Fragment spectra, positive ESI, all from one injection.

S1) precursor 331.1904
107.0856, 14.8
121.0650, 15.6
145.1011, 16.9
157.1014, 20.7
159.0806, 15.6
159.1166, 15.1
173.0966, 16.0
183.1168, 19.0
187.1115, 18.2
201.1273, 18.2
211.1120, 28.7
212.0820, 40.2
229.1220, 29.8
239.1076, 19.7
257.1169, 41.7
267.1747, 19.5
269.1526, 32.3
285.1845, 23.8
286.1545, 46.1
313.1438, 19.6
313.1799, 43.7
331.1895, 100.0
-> Mass differences fit H2O to 313.1799, CH2O2 to 285.1845, CH2O2 + H2O to 267.1747. By mass alone: 159.1166 C12H15+, 157.1014 C12H13+, 145.1011 C11H13+, 121.0650 C8H9O+, 107.0856 C8H11+. Formula: undetermined. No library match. Observed at 421 s.

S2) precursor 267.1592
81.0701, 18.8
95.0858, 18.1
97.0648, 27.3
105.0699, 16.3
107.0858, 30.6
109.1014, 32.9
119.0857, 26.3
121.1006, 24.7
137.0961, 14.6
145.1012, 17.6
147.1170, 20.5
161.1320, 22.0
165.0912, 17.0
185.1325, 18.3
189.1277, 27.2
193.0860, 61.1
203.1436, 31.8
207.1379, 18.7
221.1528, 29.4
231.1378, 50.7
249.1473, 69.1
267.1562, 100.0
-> Mass differences fit 2 H2O to 231.1378, CH2O2 to 221.1528, C2H4O2 to 207.1379, CH2O2 + H2O to 203.1436. By mass alone: 165.0912 C10H13O2+, 161.1320 C12H17+, 147.1170 C11H15+, 145.1012 C11H13+, 137.0961 C9H13O+, 119.0857 C9H11+, 109.1014 C8H13+, 107.0858 C8H11+, 105.0699 C8H9+, 97.0648 C6H9O+, 95.0858 C7H11+, 81.0701 C6H9+. Formula: undetermined. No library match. Observed at 426 s.

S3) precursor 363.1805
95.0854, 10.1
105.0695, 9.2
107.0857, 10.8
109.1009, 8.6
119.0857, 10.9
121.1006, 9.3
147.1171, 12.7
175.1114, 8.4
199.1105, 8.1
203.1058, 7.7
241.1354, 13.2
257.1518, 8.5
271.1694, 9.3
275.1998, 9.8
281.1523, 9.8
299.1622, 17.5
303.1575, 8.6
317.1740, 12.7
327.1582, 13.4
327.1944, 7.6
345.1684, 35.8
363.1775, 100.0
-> Mass differences fit 2 H2O to 327.1582, CH2O2 to 317.1740. By mass alone: 147.1171 C11H15+, 119.0857 C9H11+, 109.1009 C8H13+, 107.0857 C8H11+, 105.0695 C8H9+, 95.0854 C7H11+. Formula: undetermined. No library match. Observed at 429 s.

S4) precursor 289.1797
107.0856, 15.0 C8H11+ loss of C10H14O3
109.0650, 10.6 C7H9O+ loss of C11H16O2
119.0855, 10.3 C9H11+ loss of C9H14O3
133.1015, 10.2
145.1013, 16.9 C11H13+ loss of C7H12O3
157.1009, 10.0 C12H13+ loss of C6H12O3
159.1167, 10.7 C12H15+ loss of C6H10O3
169.1008, 10.1 C13H13+ loss of C5H12O3
171.1173, 13.8 C13H15+ loss of C5H10O3
173.0962, 15.5 C12H13O+ loss of C6H12O2
185.1325, 14.0 C14H17+ loss of C4H8O3
187.1116, 13.5 C13H15O+ loss of C5H10O2
211.1483, 12.3 C16H19+ loss of C2H6O3
213.1275, 11.2 C15H17O+ loss of C3H8O2
219.1134, 22.4
229.1699, 19.5
231.1391, 12.9
243.1744, 14.4 C17H23O+ loss of CH2O2
247.1828, 18.3
253.1583, 10.3 C18H21O+ loss of 2 H2O
271.1692, 37.2 C18H23O2+ loss of H2O
289.1797, 100.0 C18H25O3+ precursor
-> Tentative composition C18H25O3+. Observed at 431 s.

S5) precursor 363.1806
93.0701, 18.4 C7H9+
95.0857, 14.8 C7H11+
107.0855, 18.1 C8H11+
109.0650, 17.2 C7H9O+
119.0855, 17.8 C9H11+
121.1013, 15.5
133.1016, 23.3
157.1016, 16.8 C12H13+
171.1168, 18.6 C13H15+ loss of C7H12O6
183.1169, 16.0 C14H15+ loss of C6H12O6
211.1479, 15.3 C16H19+ loss of C4H8O6
271.1695, 17.6 C18H23O2+ loss of C2H4O4
281.1538, 15.7 C19H21O2+ loss of CH6O4
283.1693, 16.8 C19H23O2+ loss of CH4O4
299.1641, 34.7 C19H23O3+ loss of CH2O2 + H2O
317.1754, 20.6 C19H25O4+ loss of CH2O2
327.1585, 22.9 C20H23O4+ loss of 2 H2O
327.1962, 19.4
345.1692, 56.6 C20H25O5+ loss of H2O
345.2073, 21.1
346.1719, 14.6
363.1787, 100.0 C20H27O6+ precursor
-> The ion is C20H27O6+. This scan alone may not settle the call. Observed at 435 s.

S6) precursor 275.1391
122.0601, 3.6
138.0551, 45.8 C7H8NO2+ loss of C8H11NO
138.0914, 23.3 C8H12NO+ loss of C7H7NO2
164.0707, 7.0 C9H10NO2+ loss of C6H9NO
190.0868, 3.8
202.0863, 10.6 C12H12NO2+ loss of C3H7NO
202.1231, 5.4 C13H16NO+ loss of C2H3NO2
229.1345, 32.8 C14H17N2O+ loss of CH2O2
229.1722, 5.4
230.1181, 20.3 C14H16NO2+ loss of CH3NO
247.1807, 27.0
257.1278, 7.3 C15H17N2O2+ loss of H2O
257.1540, 3.5
258.1125, 100.0 C15H16NO3+ loss of NH3
275.1380, 32.3 C15H19N2O3+ precursor
-> Likely formula C15H18N2O3 ([M+H]+, ion C15H19N2O3+). Observed at 437 s.

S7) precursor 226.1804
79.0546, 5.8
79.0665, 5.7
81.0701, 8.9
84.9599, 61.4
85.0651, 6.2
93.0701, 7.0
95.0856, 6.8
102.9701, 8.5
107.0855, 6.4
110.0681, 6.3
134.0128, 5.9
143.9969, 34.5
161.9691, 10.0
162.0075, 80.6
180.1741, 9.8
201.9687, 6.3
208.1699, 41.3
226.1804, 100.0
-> Tentative composition C13H24NO2+. Observed at 449 s.

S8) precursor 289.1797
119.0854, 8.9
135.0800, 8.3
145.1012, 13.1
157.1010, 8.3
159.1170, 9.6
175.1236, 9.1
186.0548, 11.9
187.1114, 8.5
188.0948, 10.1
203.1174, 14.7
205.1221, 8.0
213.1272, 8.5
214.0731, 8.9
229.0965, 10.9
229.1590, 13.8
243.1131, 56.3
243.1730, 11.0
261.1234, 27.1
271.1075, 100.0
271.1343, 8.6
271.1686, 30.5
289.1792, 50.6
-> The ion is C18H25O3+. This scan alone may not settle the call. Observed at 458 s.

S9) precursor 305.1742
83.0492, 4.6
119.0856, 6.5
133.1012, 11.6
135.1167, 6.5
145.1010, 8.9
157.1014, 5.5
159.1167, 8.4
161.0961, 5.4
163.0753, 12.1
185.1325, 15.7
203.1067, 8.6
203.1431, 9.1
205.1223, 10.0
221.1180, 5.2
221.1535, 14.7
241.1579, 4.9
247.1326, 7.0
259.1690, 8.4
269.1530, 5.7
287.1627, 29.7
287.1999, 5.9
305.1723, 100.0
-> Mass differences fit H2O to 287.1627, 2 H2O to 269.1530, CH2O2 to 259.1690, C6H10O4 to 159.1167. By mass alone: 159.1167 C12H15+, 157.1014 C12H13+, 145.1010 C11H13+, 135.1167 C10H15+, 119.0856 C9H11+, 83.0492 C5H7O+. Formula: undetermined. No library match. Observed at 459 s.

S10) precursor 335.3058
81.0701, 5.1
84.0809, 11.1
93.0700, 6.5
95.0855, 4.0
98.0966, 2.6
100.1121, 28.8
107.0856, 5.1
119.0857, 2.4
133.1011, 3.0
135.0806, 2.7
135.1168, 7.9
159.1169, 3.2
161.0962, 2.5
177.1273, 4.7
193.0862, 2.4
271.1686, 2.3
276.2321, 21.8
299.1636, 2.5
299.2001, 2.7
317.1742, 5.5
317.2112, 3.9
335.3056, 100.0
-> Mass differences fit C3H9N to 276.2321. By mass alone: 135.1168 C10H15+, 135.0806 C9H11O+, 119.0857 C9H11+, 107.0856 C8H11+, 100.1121 C6H14N+, 98.0966 C6H12N+, 95.0855 C7H11+, 93.0700 C7H9+, 84.0809 C5H10N+, 81.0701 C6H9+. Often a marker: 84.0809 (lysine or pipecolate immonium); isomers are possible. Candidate ion formulas, none certain: C21H39N2O+, score 0.50. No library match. Observed at 468 s.

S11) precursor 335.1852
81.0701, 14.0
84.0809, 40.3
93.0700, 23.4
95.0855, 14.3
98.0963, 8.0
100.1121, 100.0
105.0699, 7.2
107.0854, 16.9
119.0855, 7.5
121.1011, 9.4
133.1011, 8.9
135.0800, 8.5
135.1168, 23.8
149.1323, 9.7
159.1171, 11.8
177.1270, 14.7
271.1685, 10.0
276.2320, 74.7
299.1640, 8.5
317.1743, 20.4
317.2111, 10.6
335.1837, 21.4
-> Mass differences fit H2O to 317.1743, CH2O2 + H2O to 271.1685. By mass alone: 159.1171 C12H15+, 149.1323 C11H17+, 135.1168 C10H15+, 135.0800 C9H11O+, 119.0855 C9H11+, 107.0854 C8H11+, 105.0699 C8H9+, 100.1121 C6H14N+, 98.0963 C6H12N+, 95.0855 C7H11+, 93.0700 C7H9+, 84.0809 C5H10N+, 81.0701 C6H9+. Often a marker: 84.0809 (lysine or pipecolate immonium); isomers are possible. Formula: undetermined. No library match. Observed at 469 s.

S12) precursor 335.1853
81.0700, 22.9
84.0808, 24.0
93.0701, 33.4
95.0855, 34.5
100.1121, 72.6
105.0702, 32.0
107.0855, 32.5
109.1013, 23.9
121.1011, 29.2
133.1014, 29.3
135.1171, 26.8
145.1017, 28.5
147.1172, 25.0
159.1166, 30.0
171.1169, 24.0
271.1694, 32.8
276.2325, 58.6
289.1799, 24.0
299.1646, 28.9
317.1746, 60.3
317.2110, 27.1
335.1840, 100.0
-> Mass differences fit H2O to 317.1746, 2 H2O to 299.1646, CH2O2 to 289.1799, CH2O2 + H2O to 271.1694. By mass alone: 171.1169 C13H15+, 159.1166 C12H15+, 147.1172 C11H15+, 145.1017 C11H13+, 135.1171 C10H15+, 109.1013 C8H13+, 107.0855 C8H11+, 105.0702 C8H9+, 100.1121 C6H14N+, 95.0855 C7H11+, 93.0701 C7H9+, 84.0808 C5H10N+, 81.0700 C6H9+. Often a marker: 84.0808 (lysine or pipecolate immonium); isomers are possible. Formula: undetermined. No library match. Observed at 475 s.

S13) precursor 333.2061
93.0700, 18.9 C7H9+
95.0855, 26.8 C7H11+
105.0700, 17.9 C8H9+
107.0858, 27.7 C8H11+
109.1012, 28.1 C8H13+
121.1012, 24.1
123.0805, 18.2 C8H11O+
133.1013, 29.0
159.1170, 19.9 C12H15+ loss of C8H14O4
171.1169, 24.9 C13H15+ loss of C7H14O4
177.0911, 17.8 C11H13O2+ loss of C9H16O2
204.1145, 17.8 C13H16O2+•
232.1104, 19.8 C14H16O3+•
241.1585, 21.2 C17H21O+ loss of C3H8O3
269.1553, 28.2
269.1867, 26.1
287.1643, 89.4 C18H23O3+ loss of C2H6O
287.1997, 26.6 C19H27O2+ loss of CH2O2
297.1847, 29.4 C20H25O2+ loss of 2 H2O
315.1584, 36.2
315.1955, 46.6 C20H27O3+ loss of H2O
333.2051, 100.0 C20H29O4+ precursor
-> Likely formula C20H28O4 ([M+H]+, ion C20H29O4+). Observed at 480 s.

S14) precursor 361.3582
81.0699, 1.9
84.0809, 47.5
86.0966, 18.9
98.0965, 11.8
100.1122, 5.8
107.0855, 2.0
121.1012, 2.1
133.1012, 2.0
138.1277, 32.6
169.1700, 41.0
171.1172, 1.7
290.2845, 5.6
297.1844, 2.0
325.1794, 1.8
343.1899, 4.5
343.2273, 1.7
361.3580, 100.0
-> Candidate ion formulas, none certain: C24H45N2+, score 0.51. Under C24H45N2+: assigned ions: 290.2845 C20H36N+, 169.1700 C10H21N2+, 138.1277 C9H16N+, 107.0855 C8H11+, 100.1122 C6H14N+, 98.0965 C6H12N+, 86.0966 C5H12N+, 84.0809 C5H10N+. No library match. Observed at 484 s.

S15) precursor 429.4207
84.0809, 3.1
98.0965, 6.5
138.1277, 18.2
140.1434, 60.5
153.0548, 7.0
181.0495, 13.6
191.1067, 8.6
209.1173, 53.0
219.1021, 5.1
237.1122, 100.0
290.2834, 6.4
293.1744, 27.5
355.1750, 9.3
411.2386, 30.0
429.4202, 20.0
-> The ion is C29H53N2+. This scan alone may not settle the call. Much of the strong signal is not assigned to this ion. Observed at 494 s.

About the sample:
Source given for the study: environmental samples
MS platform: Q Exactive
Study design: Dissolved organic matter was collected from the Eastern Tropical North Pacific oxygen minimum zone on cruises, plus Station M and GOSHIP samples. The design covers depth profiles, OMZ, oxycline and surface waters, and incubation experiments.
Material: dissolved organic matter from seawater (PPL extract)
Method: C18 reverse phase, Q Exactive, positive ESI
Extract: solid phase extraction (PPL), methanol
Study: Lab ETNP 2017 and 2018
